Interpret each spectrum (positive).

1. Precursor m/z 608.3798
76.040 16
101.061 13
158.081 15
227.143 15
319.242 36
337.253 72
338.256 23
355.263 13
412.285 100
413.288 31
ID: C33H54NO9+; most likely C33H53NO9 as [M+H]+. No structure assigned. Retention 703 s.
Assigned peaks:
  412.285 = C26H38NO3+ loss of C7H16O6
  355.263 = C24H35O2+
  337.253 = C24H33O+
  319.242 = C24H31+
  227.143 = C16H19O+
  158.081 = C7H12NO3+
  101.061 = C5H9O2+
  76.040 = C2H6NO2+
Structure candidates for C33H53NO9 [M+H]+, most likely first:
  CC(CCC(=O)NCC(=O)O)C1CCC2C3C(O)CC4CC(OC(=O)CCCCCC(=O)O)CCC4(C)C3CC(O)C12C (in silico): 0.12
  CC(CCC(=O)NCC(=O)O)C1CCC2C3C(O)CC4CC(O)CCC4(C)C3CC(OC(=O)CCCCCC(=O)O)C12C (in silico): 0.03
  something else: 0.85

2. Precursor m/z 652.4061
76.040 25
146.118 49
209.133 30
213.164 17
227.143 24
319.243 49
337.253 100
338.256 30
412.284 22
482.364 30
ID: Best ion formula, uncertain: C35H58NO10+. This scan alone may not settle the call. Retention 704 s.
Assigned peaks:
  482.364 = C31H48NO3+ loss of C4H10O7
  412.284 = C26H38NO3+
  337.253 = C24H33O+
  319.243 = C24H31+
  227.143 = C16H19O+
  213.164 = C16H21+
  209.133 = C16H17+
  146.118 = C7H16NO2+
  76.040 = C2H6NO2+

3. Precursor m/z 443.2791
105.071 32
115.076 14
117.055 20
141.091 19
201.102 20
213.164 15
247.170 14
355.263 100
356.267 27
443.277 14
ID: Best ion formula, uncertain: C27H39O5+. Retention 704 s.
Assigned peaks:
  443.277 = precursor
  355.263 = C24H35O2+ loss of C3H4O3
  247.170 = C16H23O2+ loss of C11H16O3
  213.164 = C16H21+
  141.091 = C8H13O2+
  117.055 = C5H9O3+
  115.076 = C6H11O2+
  105.071 = C8H9+
Structure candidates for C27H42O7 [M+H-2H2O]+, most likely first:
  CC(=O)C(=O)OC1CCC2(C)C(C1)CC(O)C1C2CC(O)C2(C)C(C(C)CCC(=O)O)CCC12: 0.23
  COC(=O)CCC(C)C1CCC2C3C(OC=O)CC4CC(O)CCC4(C)C3CC(OC=O)C12C: 0.04
  something else: 0.73

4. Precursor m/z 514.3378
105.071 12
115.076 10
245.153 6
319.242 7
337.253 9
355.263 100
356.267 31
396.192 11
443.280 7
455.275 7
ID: C27H48NO8+; most likely C27H44O8 as [M+NH4]+. No structure assigned. Class: Steroids and steroid derivatives. Retention 705 s.
Assigned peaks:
  443.280 = C27H39O5+ loss of H9NO3
  355.263 = C24H35O2+ loss of C3H13NO6
  337.253 = C24H33O+ loss of C3H15NO7
  319.242 = C24H31+ loss of C3H17NO8
  245.153 = C16H21O2+
  115.076 = C6H11O2+
  105.071 = C8H9+
Structure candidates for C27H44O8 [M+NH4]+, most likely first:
  CC(CCC(=O)OC(=O)C(O)CO)C1CCC2C3C(O)CC4CC(O)CCC4(C)C3CC(O)C12C: 0.09
  CC(CCC(=O)O)C1CCC2C3C(O)CC4CC(OC(=O)OCCO)CCC4(C)C3CC(O)C12C (in silico): 0.04
  something else: 0.87

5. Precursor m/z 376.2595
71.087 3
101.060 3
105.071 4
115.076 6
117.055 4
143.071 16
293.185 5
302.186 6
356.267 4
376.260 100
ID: C21H34N3O3+; most likely C21H33N3O3 as [M+H]+. No structure assigned. Retention 707 s.
Assigned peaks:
  376.260 = precursor
  302.186 = C17H24N3O2+ loss of C4H10O
  117.055 = C5H9O3+
  115.076 = C6H11O2+
  105.071 = C8H9+
  101.060 = C5H9O2+
  71.087 = C5H11+
Structure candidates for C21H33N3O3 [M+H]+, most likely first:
  CC(C)(C)C(=O)Nc1cc(NC(=O)C(C)(C)C)cc(NC(=O)C(C)(C)C)c1: 0.34
  something else: 0.66

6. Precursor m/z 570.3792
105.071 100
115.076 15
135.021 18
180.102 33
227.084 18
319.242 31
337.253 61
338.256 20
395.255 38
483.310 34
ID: [M+H]+ of C34H51NO6; a weak lead is COC(=O)C(Cc1ccccc1)NC(=O)CCC(C)C1CCC2C3C(O)CC4CC(O)CCC4(C)C3CC(O)C12C or something close to it. Class: Steroids and steroid derivatives. Retention 707 s.
Assigned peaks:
  483.310 = C30H43O5+ loss of C4H9NO
  337.253 = C24H33O+
  319.242 = C24H31+
  180.102 = C10H14NO2+
  115.076 = C6H11O2+
  105.071 = C8H9+
Structure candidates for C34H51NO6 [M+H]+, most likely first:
  COC(=O)C(Cc1ccccc1)NC(=O)CCC(C)C1CCC2C3C(O)CC4CC(O)CCC4(C)C3CC(O)C12C: 0.14
  CC(CCC(=O)NCC(=O)OCCc1ccccc1)C1CCC2C3C(O)CC4CC(O)CCC4(C)C3CC(O)C12C (in silico): 0.07
  something else: 0.79

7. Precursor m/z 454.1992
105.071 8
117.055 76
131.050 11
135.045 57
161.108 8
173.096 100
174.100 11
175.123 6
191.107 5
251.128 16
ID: By mass alone: 161.108 C10H13N2+, 117.055 C5H9O3+, 105.071 C8H9+. Retention 708 s.

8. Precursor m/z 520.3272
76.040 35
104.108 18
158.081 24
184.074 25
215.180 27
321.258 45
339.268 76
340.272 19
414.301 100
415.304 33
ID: C29H46NO7+; most likely C29H45NO7 as [M+H]+. No structure assigned. Retention 709 s.
Assigned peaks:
  414.301 = C26H40NO3+ loss of C3H6O4
  339.268 = C24H35O+ loss of C5H11NO6
  321.258 = C24H33+ loss of C5H13NO7
  215.180 = C16H23+
  184.074 = C9H12O4+•
  158.081 = C7H12NO3+
  104.108 = C5H14NO+
  76.040 = C2H6NO2+
Structure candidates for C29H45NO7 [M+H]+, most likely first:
  CC(=O)C(=O)OC1CCC2(C)C(CCC3C2CC(O)C2(C)C(C(C)CCC(=O)NCC(=O)O)CCC32)C1 (in silico): 0.10
  something else: 0.90

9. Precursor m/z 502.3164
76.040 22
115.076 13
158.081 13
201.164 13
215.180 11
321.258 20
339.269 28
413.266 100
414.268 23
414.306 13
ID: Best ion formula, uncertain: C29H44NO6+. Another ion of the same compound would help confirm this. Retention 710 s.

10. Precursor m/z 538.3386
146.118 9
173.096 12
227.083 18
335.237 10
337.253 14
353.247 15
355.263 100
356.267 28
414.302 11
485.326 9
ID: Best ion formula, uncertain: C29H48NO8+. Retention 710 s.
Assigned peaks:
  414.302 = C26H40NO3+ loss of C3H8O5
  355.263 = C24H35O2+ loss of C5H13NO6
  173.096 = C12H13O+
  146.118 = C7H16NO2+

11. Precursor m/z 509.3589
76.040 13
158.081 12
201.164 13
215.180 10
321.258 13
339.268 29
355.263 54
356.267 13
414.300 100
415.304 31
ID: C28H49N2O6+; most likely C28H45NO6 as [M+NH4]+. No structure assigned. Retention 713 s.

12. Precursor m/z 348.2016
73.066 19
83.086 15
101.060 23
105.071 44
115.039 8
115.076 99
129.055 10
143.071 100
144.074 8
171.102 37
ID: C16H30NO7+; most likely C16H26O7 as [M+NH4]+. No structure assigned. Retention 713 s.
Assigned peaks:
  171.102 = C9H15O3+ loss of C7H15NO4
  129.055 = C6H9O3+
  115.076 = C6H11O2+
  115.039 = C5H7O3+
  105.071 = C8H9+
  101.060 = C5H9O2+
  83.086 = C6H11+
  73.066 = C4H9O+

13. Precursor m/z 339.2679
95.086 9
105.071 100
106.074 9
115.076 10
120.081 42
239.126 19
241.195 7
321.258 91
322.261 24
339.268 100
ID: Precursor loses H2O to 321.258. By mass alone: 120.081 C8H10N+, 105.071 C8H9+, 95.086 C7H11+. Commonly read as 120.081 (phenylalanine immonium), though other structures fit. Retention 716 s.

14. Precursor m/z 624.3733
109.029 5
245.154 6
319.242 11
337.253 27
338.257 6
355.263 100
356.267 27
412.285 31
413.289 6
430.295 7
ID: Best ion formula, uncertain: C33H54NO10+. Retention 718 s.
Assigned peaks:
  430.295 = C26H40NO4+ loss of C7H14O6
  412.285 = C26H38NO3+
  355.263 = C24H35O2+
  337.253 = C24H33O+
  319.242 = C24H31+
  245.154 = C16H21O2+
  109.029 = C6H5O2+

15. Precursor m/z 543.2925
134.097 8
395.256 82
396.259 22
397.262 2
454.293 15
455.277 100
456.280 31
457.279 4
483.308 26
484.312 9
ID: Tentative formulas, best first: C26H43N2O10+ (score 0.09, explains 92%). By mass alone: 134.097 C9H12N+. Retention 719 s.

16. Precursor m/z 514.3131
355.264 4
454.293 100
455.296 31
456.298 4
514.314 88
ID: C28H45NNaO6+; most likely C28H45NO6 as [M+Na]+. No structure assigned. Class: Steroids and steroid derivatives. Retention 725 s.
Assigned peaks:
  514.314 = precursor
  454.293 = C26H41NNaO4+ loss of C2H4O2

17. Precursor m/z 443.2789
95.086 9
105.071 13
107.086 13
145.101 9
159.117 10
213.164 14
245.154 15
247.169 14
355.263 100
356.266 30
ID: Best ion formula, uncertain: C27H39O5+. Retention 726 s.
Assigned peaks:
  355.263 = C24H35O2+ loss of C3H4O3
  247.169 = C16H23O2+ loss of C11H16O3
  245.154 = C16H21O2+ loss of C11H18O3
  213.164 = C16H21+
  159.117 = C12H15+
  145.101 = C11H13+
  107.086 = C8H11+
  105.071 = C8H9+
  95.086 = C7H11+
Structure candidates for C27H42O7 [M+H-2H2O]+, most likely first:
  CC(=O)C(=O)OC1CCC2(C)C(C1)CC(O)C1C2CC(O)C2(C)C(C(C)CCC(=O)O)CCC12: 0.23
  COC(=O)CCC(C)C1CCC2C3C(OC=O)CC4CC(O)CCC4(C)C3CC(OC=O)C12C: 0.04
  something else: 0.73

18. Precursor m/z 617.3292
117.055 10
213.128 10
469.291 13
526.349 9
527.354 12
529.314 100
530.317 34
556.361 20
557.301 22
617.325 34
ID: By mass alone: 117.055 C5H9O3+. Retention 729 s.

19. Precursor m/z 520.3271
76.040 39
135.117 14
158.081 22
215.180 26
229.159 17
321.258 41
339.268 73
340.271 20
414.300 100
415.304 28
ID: C29H46NO7+; most likely C29H45NO7 as [M+H]+. No structure assigned. Retention 730 s.
Assigned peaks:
  414.300 = C26H40NO3+ loss of C3H6O4
  339.268 = C24H35O+ loss of C5H11NO6
  321.258 = C24H33+ loss of C5H13NO7
  229.159 = C16H21O+
  215.180 = C16H23+
  158.081 = C7H12NO3+
  135.117 = C10H15+
  76.040 = C2H6NO2+
Structure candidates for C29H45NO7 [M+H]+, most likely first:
  CC(=O)C(=O)OC1CCC2(C)C(CCC3C2CC(O)C2(C)C(C(C)CCC(=O)NCC(=O)O)CCC32)C1 (in silico): 0.10
  something else: 0.90

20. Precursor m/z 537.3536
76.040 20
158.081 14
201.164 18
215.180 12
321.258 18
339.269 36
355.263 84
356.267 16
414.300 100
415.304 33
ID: [M+H]+ of C29H48N2O7; probably CC(CCC(=O)NCC(=O)O)C1CCC2C3C(O)CC4CC(NC(CO)C(=O)O)CCC4(C)C3CCC12C or a near isomer. Class: Steroids and steroid derivatives. Retention 730 s.
Assigned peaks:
  414.300 = C26H40NO3+ loss of C3H9NO4
  355.263 = C24H35O2+ loss of C5H14N2O5
  339.269 = C24H35O+ loss of C5H14N2O6
  215.180 = C16H23+
  201.164 = C15H21+
  158.081 = C7H12NO3+
  76.040 = C2H6NO2+

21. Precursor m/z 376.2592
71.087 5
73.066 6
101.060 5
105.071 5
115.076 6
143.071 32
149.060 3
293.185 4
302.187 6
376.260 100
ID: C21H34N3O3+; most likely C21H33N3O3 as [M+H]+. No structure assigned. Retention 731 s.
Assigned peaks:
  376.260 = precursor
  302.187 = C17H24N3O2+ loss of C4H10O
  293.185 = C16H25N2O3+ loss of C5H9N
  149.060 = C9H9O2+
  115.076 = C6H11O2+
  105.071 = C8H9+
  101.060 = C5H9O2+
  73.066 = C4H9O+
  71.087 = C5H11+
Structure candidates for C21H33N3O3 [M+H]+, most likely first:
  CC(C)(C)C(=O)Nc1cc(NC(=O)C(C)(C)C)cc(NC(=O)C(C)(C)C)c1: 0.34
  something else: 0.66

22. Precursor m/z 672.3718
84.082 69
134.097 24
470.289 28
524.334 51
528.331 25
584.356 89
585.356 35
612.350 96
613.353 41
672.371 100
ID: C35H55NNaO10+; most likely C35H55NO10 as [M+Na]+. No structure assigned. Another ion of the same compound would help confirm this. Retention 732 s.
Assigned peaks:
  672.371 = precursor
  612.350 = C33H51NNaO8+ loss of C2H4O2
  585.356 = C30H51NO10+•
  584.356 = C32H51NNaO7+ loss of C3H4O3
  470.289 = C26H41NNaO5+
  134.097 = C9H12N+
  84.082 = C5H10N+

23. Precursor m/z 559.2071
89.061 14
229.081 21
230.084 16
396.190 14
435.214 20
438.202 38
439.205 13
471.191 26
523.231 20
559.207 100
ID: Precursor loses HCl to 523.231. By mass alone: 89.061 C4H9O2+. Commonly read as 89.061 (polyethylene glycol unit), though other structures fit. Retention 732 s.

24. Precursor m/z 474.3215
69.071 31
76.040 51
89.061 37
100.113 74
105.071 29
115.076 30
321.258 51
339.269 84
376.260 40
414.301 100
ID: Best ion formula, uncertain: C28H44NO5+. Retention 734 s.
Assigned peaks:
  414.301 = C26H40NO3+ loss of C2H4O2
  339.269 = C24H35O+ loss of C4H9NO4
  321.258 = C24H33+ loss of C4H11NO5
  115.076 = C6H11O2+
  105.071 = C8H9+
  100.113 = C6H14N+
  76.040 = C2H6NO2+
  69.071 = C5H9+

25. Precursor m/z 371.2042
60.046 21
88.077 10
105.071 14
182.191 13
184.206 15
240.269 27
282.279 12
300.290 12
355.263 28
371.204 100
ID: Best ion formula, uncertain: C17H32NaO7+. Another ion of the same compound would help confirm this. Much of the strong signal is not assigned to this ion. Retention 734 s.

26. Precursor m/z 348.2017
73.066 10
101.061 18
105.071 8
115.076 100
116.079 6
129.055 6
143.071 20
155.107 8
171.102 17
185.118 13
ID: C16H30NO7+; most likely C16H26O7 as [M+NH4]+. No structure assigned. Retention 735 s.
Assigned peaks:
  185.118 = C10H17O3+ loss of C6H13NO4
  171.102 = C9H15O3+ loss of C7H15NO4
  155.107 = C9H15O2+ loss of C7H15NO5
  129.055 = C6H9O3+
  115.076 = C6H11O2+
  105.071 = C8H9+
  101.061 = C5H9O2+
  73.066 = C4H9O+

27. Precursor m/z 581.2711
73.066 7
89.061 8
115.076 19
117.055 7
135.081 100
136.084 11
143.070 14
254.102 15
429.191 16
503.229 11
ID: Tentative formulas, best first: C27H42N4O8P+ (score 0.09, explains 100%); C28H41N2O11+ (score 0.08, explains 93%). Precursor loses C6H6 to 503.229. By mass alone: 117.055 C5H9O3+, 115.076 C6H11O2+, 89.061 C4H9O2+, 73.066 C4H9O+. Retention 735 s.

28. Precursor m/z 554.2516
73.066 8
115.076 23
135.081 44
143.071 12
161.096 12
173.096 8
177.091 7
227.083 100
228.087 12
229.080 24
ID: Best ion formula, uncertain: C28H41ClNO8+. Retention 736 s.
Assigned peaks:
  227.083 = C12H16ClO2+
  177.091 = C11H13O2+
  173.096 = C12H13O+
  161.096 = C11H13O+
  135.081 = C9H11O+
  115.076 = C6H11O2+
  73.066 = C4H9O+

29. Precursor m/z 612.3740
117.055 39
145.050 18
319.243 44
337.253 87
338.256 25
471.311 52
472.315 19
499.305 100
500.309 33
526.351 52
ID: By mass alone: 117.055 C5H9O3+. Retention 736 s.

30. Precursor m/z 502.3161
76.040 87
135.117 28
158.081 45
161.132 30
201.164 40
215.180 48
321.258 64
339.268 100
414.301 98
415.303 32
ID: Best ion formula, uncertain: C29H44NO6+. Another ion of the same compound would help confirm this. Retention 737 s.
Assigned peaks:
  414.301 = C26H40NO3+ loss of C3H4O3
  339.268 = C24H35O+ loss of C5H9NO5
  321.258 = C24H33+ loss of C5H11NO6
  215.180 = C16H23+
  201.164 = C15H21+
  161.132 = C12H17+
  158.081 = C7H12NO3+
  135.117 = C10H15+
  76.040 = C2H6NO2+

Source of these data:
Organism or sample type: Fusarium fujikuroi
MS platform: Q Exactive
This injection: medium: high-nitrogen ICI medium (60 mM NH4NO3); treatment: unconditioned medium control; material: culture extract
Project: Fusarium
